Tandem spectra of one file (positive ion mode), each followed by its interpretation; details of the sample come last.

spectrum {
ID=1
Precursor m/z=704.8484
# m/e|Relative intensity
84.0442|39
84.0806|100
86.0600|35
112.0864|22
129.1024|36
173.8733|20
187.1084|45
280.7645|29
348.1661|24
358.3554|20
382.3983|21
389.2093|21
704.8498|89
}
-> Low-mass fragments fit 129.1024 C6H13N2O+, 112.0864 C5H10N3+, 86.0600 C4H8NO+, 84.0806 C5H10N+, 84.0442 C4H6NO+. Retention time: 15.7 min. Energy setting: 50.

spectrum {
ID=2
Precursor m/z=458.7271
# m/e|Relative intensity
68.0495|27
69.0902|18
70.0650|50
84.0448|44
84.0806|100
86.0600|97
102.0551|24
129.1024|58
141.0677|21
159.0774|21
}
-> Low-mass fragments fit 129.1024 C6H13N2O+, 102.0551 C4H8NO2+, 86.0600 C4H8NO+, 84.0806 C5H10N+, 70.0650 C4H8N+, 68.0495 C4H6N+. Retention time: 15.8 min. Energy setting: 50.

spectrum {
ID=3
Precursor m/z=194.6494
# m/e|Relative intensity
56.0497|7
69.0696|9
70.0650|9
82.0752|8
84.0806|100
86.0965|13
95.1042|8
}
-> Not annotated. Retention time: 16.3 min. Energy setting: 50.

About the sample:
Species: Escherichia coli
Mass spectrometer: Thermo Orbitrap Exploris 240
Material: culture supernatant
Time: 2 h
Dose: 4x MIC
Strain: clinical isolate
Study: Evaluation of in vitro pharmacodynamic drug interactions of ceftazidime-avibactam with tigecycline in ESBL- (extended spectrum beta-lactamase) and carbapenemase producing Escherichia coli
